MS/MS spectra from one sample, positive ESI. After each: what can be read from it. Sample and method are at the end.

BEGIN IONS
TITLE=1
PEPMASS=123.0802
43.018 916 C2H3O+
53.037 137
54.031 48
67.052 112
68.049 142
77.039 246 C6H5+
80.060 175
81.070 395 C6H9+
91.052 142
94.062 48
95.058 167
95.082 224
120.027 127
123.081 999 precursor
END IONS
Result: Tentative composition C8H11O+. This spectrum alone may not be enough to confirm it. Confidence 0.84. tR 8.6 min.
Chance of each structure for C8H10O [M+H]+: 2-Methylbenzyl alcohol, Cc1ccccc1CO: 0.07 | 3-methylbenzyl alcohol, Cc1cccc(CO)c1: 0.03 | 2-Phenylethanol, OCCc1ccccc1: 0.03 | none of these: 0.87

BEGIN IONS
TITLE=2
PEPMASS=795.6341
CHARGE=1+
59.060 252 C2H7N2+
184.073 999
523.474 116
544.332 84
596.492 46
699.432 35
736.549 109
749.578 21
778.784 128
779.047 22
781.609 151
795.630 468 precursor
END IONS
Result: Tentative composition C44H89N2NaO6P+. Confidence 0.53. tR 9.7 min.

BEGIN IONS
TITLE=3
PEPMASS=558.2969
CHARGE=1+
59.061 64
86.096 258 C5H12N+
104.106 999 C5H14NO+
127.110 147
133.087 23
184.072 204
188.064 109
329.201 44
373.237 39
373.257 41
499.221 682 C23H41KO7P+
504.305 24
540.314 195
558.295 575 precursor
END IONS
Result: Tentatively the lipid LPC 18:2 (C26H50NO7P, [M+K]+). Confidence 0.55. tR 8.4 min.

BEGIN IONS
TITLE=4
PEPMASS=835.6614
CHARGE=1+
56.049 76 C3H6N+
83.087 50
184.072 184
359.255 14
546.369 21
640.449 34
775.578 40
776.504 15
776.590 131 C44H84NNaO6P+
777.445 17
777.591 21
800.797 39
831.187 23
835.659 999 precursor
END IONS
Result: The ion is C47H93N2NaO6P+. This scan alone may not settle the call. Confidence 0.97. tR 8.0 min.

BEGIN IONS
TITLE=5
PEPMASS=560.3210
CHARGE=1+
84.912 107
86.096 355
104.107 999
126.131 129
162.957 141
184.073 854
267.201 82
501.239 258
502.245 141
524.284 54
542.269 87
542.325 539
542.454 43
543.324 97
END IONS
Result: Fragments with one fitting formula: 104.107 C5H14NO+, 86.096 C5H12N+. tR 7.9 min.

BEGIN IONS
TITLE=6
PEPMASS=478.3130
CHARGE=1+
44.050 785 C2H6N+
59.060 293
62.058 233
69.070 194 C5H9+
126.109 221
131.030 182 C3H8NaO4+
160.119 265
166.167 157
193.083 220 C9H14NaO3+
196.102 182
263.234 213 C16H32NaO+
337.272 999
338.268 178 C20H36NO3+
419.246 262
END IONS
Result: Likely formula C25H45NO6 ([M+Na]+, ion C25H45NNaO6+). Likely class: Fatty Acyls. Confidence 0.71. tR 8.4 min.
Chance of each structure for C25H45NO6 [M+Na]+: Neomastoidin A, CCCCCC=CCC=CCCCCCCCC(=O)OCC(CO)OC(=O)C(N)COC: 0.20 | none of these: 0.80

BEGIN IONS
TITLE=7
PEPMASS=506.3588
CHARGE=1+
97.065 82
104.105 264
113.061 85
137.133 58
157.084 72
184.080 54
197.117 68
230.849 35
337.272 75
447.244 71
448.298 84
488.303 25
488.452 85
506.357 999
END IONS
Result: Tentative composition C26H53NO6P+. tR 8.3 min.

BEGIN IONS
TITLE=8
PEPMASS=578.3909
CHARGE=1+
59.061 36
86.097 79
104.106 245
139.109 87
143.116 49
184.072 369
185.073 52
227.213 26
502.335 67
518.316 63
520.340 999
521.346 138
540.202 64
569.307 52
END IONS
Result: Fragments with one fitting formula: 104.106 C5H14NO+, 86.097 C5H12N+. tR 8.8 min.

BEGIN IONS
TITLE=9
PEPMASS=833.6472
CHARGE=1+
86.095 21
146.979 67
184.072 729
477.332 17
575.504 30
650.580 66
707.917 18
774.578 86 C44H82NNaO6P+
775.572 18
775.658 33
816.113 17
816.662 16
833.653 999 precursor
END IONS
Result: Tentative composition C47H91N2NaO6P+. Confidence 0.67. tR 9.3 min.

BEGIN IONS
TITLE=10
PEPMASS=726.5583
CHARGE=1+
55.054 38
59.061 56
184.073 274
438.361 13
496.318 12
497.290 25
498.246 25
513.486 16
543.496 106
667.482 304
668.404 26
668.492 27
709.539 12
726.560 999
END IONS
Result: Neutral losses: C3H9N to 667.482. Fragments with one fitting formula: 55.054 C4H7+. tR 8.6 min.

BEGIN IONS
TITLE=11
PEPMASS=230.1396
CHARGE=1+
42.034 22 C2H4N+
62.060 66
83.069 61
107.060 70 C6H7N2+
124.087 167 C6H10N3+
148.087 31 C8H10N3+
149.080 157
172.081 18
189.113 89 C10H13N4+
212.235 8
230.140 999 precursor
END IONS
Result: Tentative composition C12H16N5+. This spectrum alone may not be enough to confirm it. Confidence 0.84. tR 9.3 min.

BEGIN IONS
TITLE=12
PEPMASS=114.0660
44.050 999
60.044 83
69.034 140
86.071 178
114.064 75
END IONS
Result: Likely formula C4H7N3O ([M+H]+, ion C4H8N3O+). tR 7.6 min.

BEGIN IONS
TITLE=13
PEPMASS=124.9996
42.034 349
43.017 70 C2H3O+
45.034 322 C2H5O+
55.053 36
67.028 272
80.973 56 H2O3P+
83.061 250
84.043 303
84.931 42
91.049 34
96.067 57
98.983 999 H4O4P+
124.997 276
END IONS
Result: Tentative composition C2H6O4P+. This spectrum alone may not be enough to confirm it. Confidence 0.83. tR 9.2 min.
Chance of each structure: O=P1(O)OCCO1 as [M+H]+: 0.28 | 2-Hydroxyethyl phosphate, O=P(O)(O)OCCO as [M+H-H2O]+: 0.06 | none of these: 0.66

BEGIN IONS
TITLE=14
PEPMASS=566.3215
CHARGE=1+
60.062 51
104.107 964 C5H14NO+
106.114 43
184.075 122
299.302 41
336.322 41 C20H43NNaO+
383.258 47 C25H35O3+
463.221 42 C23H37NaO6P+
470.460 38
504.344 57
507.249 999 C25H41NaO7P+
508.253 116
548.354 70
566.323 644 precursor
END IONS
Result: Likely the lipid LPC 20:4 (C28H50NO7P, [M+Na]+). Confidence 0.85. tR 8.2 min.

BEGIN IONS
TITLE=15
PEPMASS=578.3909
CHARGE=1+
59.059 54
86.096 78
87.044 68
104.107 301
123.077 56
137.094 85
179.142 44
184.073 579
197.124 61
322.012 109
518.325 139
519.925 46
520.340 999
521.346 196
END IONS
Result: Fragments with one fitting formula: 104.107 C5H14NO+, 87.044 C4H7O2+, 86.096 C5H12N+, 59.059 C2H7N2+. tR 9.4 min.

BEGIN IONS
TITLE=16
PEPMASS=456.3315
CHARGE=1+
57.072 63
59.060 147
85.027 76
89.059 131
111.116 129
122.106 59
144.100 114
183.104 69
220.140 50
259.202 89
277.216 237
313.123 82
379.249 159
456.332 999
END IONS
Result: Tentatively the lipid CAR 18:2;O2 (C25H45NO6, [M+H]+). tR 7.9 min.

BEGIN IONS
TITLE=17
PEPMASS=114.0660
42.034 424 C2H4N+
42.056 21
43.026 117
44.050 999 C2H6N+
45.032 145
69.046 155
99.013 216
114.068 171
END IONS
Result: [M+H]+ of C4H7N3O; best candidate, uncertain: Creatinine, CN1CC(=O)NC1=N. Likely class: Carboxylic acids and derivatives. Confidence 0.61. tR 8.5 min.
Chance of each structure for C4H7N3O [M+H]+: Creatinine, CN1CC(=O)NC1=N: 0.61 | none of these: 0.39

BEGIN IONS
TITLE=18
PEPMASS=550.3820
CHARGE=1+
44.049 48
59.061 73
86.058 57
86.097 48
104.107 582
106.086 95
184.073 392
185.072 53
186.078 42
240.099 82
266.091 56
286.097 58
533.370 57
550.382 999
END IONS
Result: Fragments with one fitting formula: 106.086 C4H12NO2+, 104.107 C5H14NO+, 86.097 C5H12N+, 44.049 C2H6N+. tR 8.8 min.

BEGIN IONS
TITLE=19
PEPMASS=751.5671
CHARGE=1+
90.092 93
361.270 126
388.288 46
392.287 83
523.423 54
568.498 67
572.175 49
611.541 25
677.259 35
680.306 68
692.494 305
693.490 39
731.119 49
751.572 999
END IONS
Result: Neutral losses: C3H9N to 692.494. Fragments with one fitting formula: 90.092 C4H12NO+. tR 8.1 min.

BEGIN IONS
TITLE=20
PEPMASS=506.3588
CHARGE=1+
59.060 75
72.044 147 C3H6NO+
81.069 46
86.096 219 C5H12N+
104.106 709 C5H14NO+
135.118 39
166.061 57
181.026 23
225.110 29
306.127 24
315.132 68
427.078 26
468.060 29
506.356 999 precursor
END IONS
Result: The ion is C26H53NO6P+. Likely class: Glycerophospholipids. Confidence 1.00. tR 9.2 min.

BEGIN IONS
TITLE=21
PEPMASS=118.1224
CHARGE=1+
44.050 102 C2H6N+
45.034 155 C2H5O+
56.051 37
58.066 499 C3H8N+
59.073 999
72.081 287 C4H10N+
91.056 26
98.098 44
100.111 117 C6H14N+
118.121 108 precursor
END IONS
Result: Tentatively N,N-Diethylethanolamine, CCN(CC)CCO or a related isomer (C6H15NO, [M+H]+). Likely class: Organonitrogen compounds. Confidence 0.64. tR 9.8 min.
Chance of each structure for C6H15NO [M+H]+: N,N-Diethylethanolamine, CCN(CC)CCO: 0.40 | none of these: 0.60

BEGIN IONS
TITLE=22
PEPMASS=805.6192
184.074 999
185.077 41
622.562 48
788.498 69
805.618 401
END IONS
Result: Tentative composition C47H86N2O6P+. tR 9.5 min.

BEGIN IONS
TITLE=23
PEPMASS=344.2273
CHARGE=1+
45.034 522 C2H5O+
45.045 300
58.068 239
59.058 124
73.065 163 C4H9O+
89.059 347 C4H9O2+ (piece *CCOCCO)
115.058 346
130.065 176
133.085 999 C6H13O3+ (piece *CCOCCOCCO)
165.162 95 C12H21+
177.110 144
210.183 195
238.171 159
327.192 107
END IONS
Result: Likely heptaethylene glycol, OCCOCCOCCOCCOCCOCCOCCO (C14H30O8, [M+NH4]+). Likely class: Organooxygen compounds. This scan alone may not settle the call. Confidence 0.84. tR 9.7 min.
Chance of each structure for C14H30O8 [M+NH4]+: heptaethylene glycol, OCCOCCOCCOCCOCCOCCOCCO: 0.84 | none of these: 0.16

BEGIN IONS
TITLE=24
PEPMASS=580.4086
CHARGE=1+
104.107 508 C5H14NO+
184.072 446
240.097 121 C10H14N3O4+
309.161 29
313.306 65
329.704 23
504.331 49
521.345 25
522.242 43
522.355 999 C26H53NO7P+
523.354 189
END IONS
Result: Tentative composition C28H59N3O7P+. Confidence 0.74. tR 7.8 min.

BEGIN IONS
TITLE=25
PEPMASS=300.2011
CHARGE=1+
45.034 999 C2H5O+
89.060 579 C4H9O2+
95.060 121
113.108 29
121.065 68 C8H9O+
133.086 272 C6H13O3+
151.095 46 C6H15O4+
165.089 160
177.109 74
210.184 146
237.157 73
244.260 86
257.109 124
283.177 204
END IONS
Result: [M+NH4]+ of C12H26O7; probably Hexaethylene glycol, OCCOCCOCCOCCOCCOCCO or a near isomer. Confidence 0.81. tR 8.7 min.
Chance of each structure for C12H26O7 [M+NH4]+: Hexaethylene glycol, OCCOCCOCCOCCOCCOCCO: 0.44 | none of these: 0.56

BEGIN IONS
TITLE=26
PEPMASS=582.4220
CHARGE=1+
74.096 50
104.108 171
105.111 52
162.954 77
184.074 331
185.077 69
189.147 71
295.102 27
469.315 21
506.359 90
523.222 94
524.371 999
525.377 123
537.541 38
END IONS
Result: Fragments with one fitting formula: 74.096 C4H12N+. tR 9.1 min.

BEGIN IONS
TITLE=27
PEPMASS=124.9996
42.033 163
45.034 692 C2H5O+
45.059 22
56.051 58
62.964 168
67.035 109
80.974 701 H2O3P+
84.045 675
97.073 128
98.985 999 H4O4P+
107.058 69
END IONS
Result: Tentative composition C2H6O4P+. This spectrum alone may not be enough to confirm it. Confidence 0.83. tR 8.1 min.
Chance of each structure: O=P1(O)OCCO1 as [M+H]+: 0.28 | 2-Hydroxyethyl phosphate, O=P(O)(O)OCCO as [M+H-H2O]+: 0.06 | none of these: 0.66

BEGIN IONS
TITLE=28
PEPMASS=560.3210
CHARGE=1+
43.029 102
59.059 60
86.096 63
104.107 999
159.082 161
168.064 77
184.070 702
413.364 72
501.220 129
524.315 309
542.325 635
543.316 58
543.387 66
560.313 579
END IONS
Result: Fragments with one fitting formula: 104.107 C5H14NO+, 86.096 C5H12N+. tR 8.5 min.

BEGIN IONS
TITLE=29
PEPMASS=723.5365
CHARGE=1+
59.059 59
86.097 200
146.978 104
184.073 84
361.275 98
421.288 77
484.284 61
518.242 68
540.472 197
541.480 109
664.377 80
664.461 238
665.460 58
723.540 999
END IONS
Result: Neutral losses: C3H9N to 664.461. Fragments with one fitting formula: 86.097 C5H12N+, 59.059 C2H7N2+. tR 7.7 min.

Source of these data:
Sample origin: Homo sapiens
Acquired on: 6545 Q-TOF LC/MS
Dose: 10 uL injection
Dataset: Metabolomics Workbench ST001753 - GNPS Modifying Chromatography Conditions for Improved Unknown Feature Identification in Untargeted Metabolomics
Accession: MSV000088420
